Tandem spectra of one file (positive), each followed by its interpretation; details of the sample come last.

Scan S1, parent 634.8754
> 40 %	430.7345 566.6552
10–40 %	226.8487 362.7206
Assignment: Likely inorganic or metal-containing ion. Elutes at 1.4 min.

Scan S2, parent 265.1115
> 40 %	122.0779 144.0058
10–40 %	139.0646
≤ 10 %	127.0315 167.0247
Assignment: Ion formula probably C12H17N4OS+. A better scan would help confirm this. Much of the strong signal is not assigned to this ion. Elutes at 1.6 min.

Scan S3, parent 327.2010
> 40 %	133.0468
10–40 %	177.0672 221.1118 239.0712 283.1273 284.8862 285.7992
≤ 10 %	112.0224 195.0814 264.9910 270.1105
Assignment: Ion formula probably C14H31O8+. This ion alone may not settle the call. Much of the strong signal is not assigned to this ion. Elutes at 8.1 min.

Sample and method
Species: Thalassiosira pseudonana
Instrument: Thermo Scientific LTQ FT Ultra
Study design: The study characterizes dissolved organic matter produced by the diatom Thalassiosira pseudonana using untargeted metabolomics. It profiles both intracellular (endo) and extracellular (exo) metabolites.
Preparation in this study: Extracts reconstituted in 90:10 water:acetonitrile; reverse-phase Synergi Fusion-RP column; LTQ FT Ultra, ESI positive, m/z 100-1000.
Sample metadata: extract: 90:10 water:acetonitrile; method: reverse phase LC, LTQ FT Ultra, ESI positive
Data set: MetaboLights MTBLS144 - GNPS Dissolved organic matter produced by Thalassiosira pseudonana
Keywords: Thalassiosira pseudonana
